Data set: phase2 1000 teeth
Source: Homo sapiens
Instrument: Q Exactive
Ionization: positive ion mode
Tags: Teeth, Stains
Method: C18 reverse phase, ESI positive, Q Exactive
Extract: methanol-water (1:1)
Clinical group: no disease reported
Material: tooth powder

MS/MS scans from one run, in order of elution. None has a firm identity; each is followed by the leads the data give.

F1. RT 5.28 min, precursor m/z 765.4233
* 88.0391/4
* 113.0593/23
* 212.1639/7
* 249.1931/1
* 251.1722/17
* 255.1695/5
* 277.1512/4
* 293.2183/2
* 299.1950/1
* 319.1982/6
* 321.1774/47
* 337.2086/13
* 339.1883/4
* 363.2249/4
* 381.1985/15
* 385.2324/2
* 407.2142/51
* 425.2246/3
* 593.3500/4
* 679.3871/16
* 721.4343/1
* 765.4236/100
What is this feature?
Fragments with one fitting formula: 113.0593 C6H9O2+, 88.0391 C3H6NO2+.

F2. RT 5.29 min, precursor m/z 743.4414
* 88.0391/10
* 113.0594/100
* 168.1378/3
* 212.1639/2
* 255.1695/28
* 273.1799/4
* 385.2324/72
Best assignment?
Fragments with one fitting formula: 113.0594 C6H9O2+, 88.0391 C3H6NO2+. Tentative formulas, best first: C36H63N4O12+ 0.13.

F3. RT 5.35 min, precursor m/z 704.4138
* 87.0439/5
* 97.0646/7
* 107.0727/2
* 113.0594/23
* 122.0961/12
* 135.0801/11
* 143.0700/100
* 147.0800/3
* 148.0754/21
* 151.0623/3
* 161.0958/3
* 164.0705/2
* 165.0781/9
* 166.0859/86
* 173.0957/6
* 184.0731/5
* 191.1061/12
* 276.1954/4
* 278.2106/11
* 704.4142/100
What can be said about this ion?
Tentative composition C42H58NO8+.
Peak formulas, by exact mass: 704.4142: precursor; 278.2106: C17H28NO2+; 191.1061: C12H15O2+; 173.0957: C12H13O+; 166.0859: C9H12NO2+; 143.0700: C7H11O3+; 135.0801: C9H11O+; 113.0594: C6H9O2+; 97.0646: C6H9O+; 87.0439: C4H7O2+

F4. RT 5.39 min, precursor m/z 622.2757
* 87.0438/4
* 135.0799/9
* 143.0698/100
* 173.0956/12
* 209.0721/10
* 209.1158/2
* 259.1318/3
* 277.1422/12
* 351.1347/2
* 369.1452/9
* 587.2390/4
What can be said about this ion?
Likely formula C32H41ClO9 ([M+NH4]+, ion C32H45ClNO9+). Likely class: Benzene and substituted derivatives.
Structure candidates for C32H41ClO9 [M+NH4]+, most likely first: C=C(C)C(=O)OCC(O)COc1ccc(C(C)(C)c2ccc(OCC(CCl)OCC(O)COC(=O)C(=C)C)cc2)cc1 (in silico) 0.12; other 0.88
Peak formulas, by exact mass: 587.2390: C32H40ClO8+ (H2O + NH3 lost); 369.1452: C19H26ClO5+; 277.1422: C16H21O4+; 209.0721: C12H14ClO+; 173.0956: C12H13O+; 143.0698: C7H11O3+; 135.0799: C9H11O+; 87.0438: C4H7O2+

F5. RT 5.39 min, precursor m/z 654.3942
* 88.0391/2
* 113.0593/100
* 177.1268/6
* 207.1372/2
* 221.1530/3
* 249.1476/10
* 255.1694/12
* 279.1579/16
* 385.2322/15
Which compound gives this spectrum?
Tentative composition C33H56N3O10+. Likely class: Carboxylic acids and derivatives.
Peak formulas, by exact mass: 385.2322: C19H33N2O6+; 279.1579: C16H23O4+; 255.1694: C13H23N2O3+; 249.1476: C15H21O3+; 177.1268: C12H17O+; 113.0593: C6H9O2+

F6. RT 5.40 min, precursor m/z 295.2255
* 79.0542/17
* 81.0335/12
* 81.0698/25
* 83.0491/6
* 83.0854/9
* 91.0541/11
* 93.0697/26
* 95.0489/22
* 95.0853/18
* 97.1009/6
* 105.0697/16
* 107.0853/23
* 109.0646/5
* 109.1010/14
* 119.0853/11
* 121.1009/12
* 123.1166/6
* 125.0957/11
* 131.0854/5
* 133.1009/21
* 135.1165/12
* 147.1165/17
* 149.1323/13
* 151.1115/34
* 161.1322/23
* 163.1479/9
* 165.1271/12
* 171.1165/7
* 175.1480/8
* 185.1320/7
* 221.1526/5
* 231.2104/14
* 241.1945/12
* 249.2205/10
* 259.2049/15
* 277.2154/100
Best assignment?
A weak lead: FA 18:3;O, C18H30O3, [M+H]+.
Peak formulas, by exact mass: 277.2154: C18H29O2+ (H2O lost); 259.2049: C18H27O+ (2 H2O lost); 249.2205: C17H29O+ (CH2O2 lost); 241.1945: C18H25+ (3 H2O lost); 231.2104: C17H27+ (CH2O2 + H2O lost); 221.1526: C14H21O2+ (C4H10O lost); 175.1480: C13H19+; 165.1271: C11H17O+; 163.1479: C12H19+; 161.1322: C12H17+; 151.1115: C10H15O+; 149.1323: C11H17+; 147.1165: C11H15+; 135.1165: C10H15+; 133.1009: C10H13+; 131.0854: C10H11+; 125.0957: C8H13O+; 123.1166: C9H15+; 121.1009: C9H13+; 119.0853: C9H11+; 109.1010: C8H13+; 109.0646: C7H9O+; 107.0853: C8H11+; 105.0697: C8H9+; 97.1009: C7H13+; 95.0853: C7H11+; 95.0489: C6H7O+; 93.0697: C7H9+; 91.0541: C7H7+; 83.0854: C6H11+; 83.0491: C5H7O+; 81.0698: C6H9+; 81.0335: C5H5O+; 79.0542: C6H7+

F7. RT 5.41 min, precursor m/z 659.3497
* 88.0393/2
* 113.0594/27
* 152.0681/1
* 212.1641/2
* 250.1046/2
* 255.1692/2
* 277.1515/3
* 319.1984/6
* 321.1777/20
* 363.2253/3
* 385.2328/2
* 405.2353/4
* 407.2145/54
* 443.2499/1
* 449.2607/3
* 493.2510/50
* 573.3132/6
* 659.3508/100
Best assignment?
Likely formula C33H52N2O10 ([M+Na]+, ion C33H52N2NaO10+).
Peak formulas, by exact mass: 659.3508: precursor; 449.2607: C22H38N2NaO6+; 407.2145: C19H32N2NaO6+; 405.2353: C20H34N2NaO5+; 321.1777: C15H26N2NaO4+; 319.1984: C16H28N2NaO3+; 277.1515: C13H22N2NaO3+; 113.0594: C6H9O2+

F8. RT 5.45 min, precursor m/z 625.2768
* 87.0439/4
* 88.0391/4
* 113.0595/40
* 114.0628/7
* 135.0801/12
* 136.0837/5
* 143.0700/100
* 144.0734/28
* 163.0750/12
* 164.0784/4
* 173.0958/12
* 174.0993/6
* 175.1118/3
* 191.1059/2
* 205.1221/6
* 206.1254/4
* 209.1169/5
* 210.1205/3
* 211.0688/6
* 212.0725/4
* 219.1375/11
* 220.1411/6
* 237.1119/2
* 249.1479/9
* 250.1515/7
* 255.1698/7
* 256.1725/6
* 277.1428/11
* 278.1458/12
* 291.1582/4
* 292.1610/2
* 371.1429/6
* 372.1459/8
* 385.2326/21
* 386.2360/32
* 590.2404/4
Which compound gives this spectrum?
Likely Benzyl butyl phthalate, CCCCOC(=O)c1ccccc1C(=O)OCc1ccccc1 or a close isomer (C19H20O4, [2M+H]+). This ion alone may not settle the call.
Peak formulas, by exact mass: 371.1429: C28H19O+; 291.1582: C17H23O4+; 277.1428: C16H21O4+; 249.1479: C15H21O3+; 219.1375: C14H19O2+; 209.1169: C12H17O3+; 205.1221: C13H17O2+; 173.0958: C12H13O+; 163.0750: C10H11O2+; 143.0700: C7H11O3+; 135.0801: C9H11O+; 113.0595: C6H9O2+
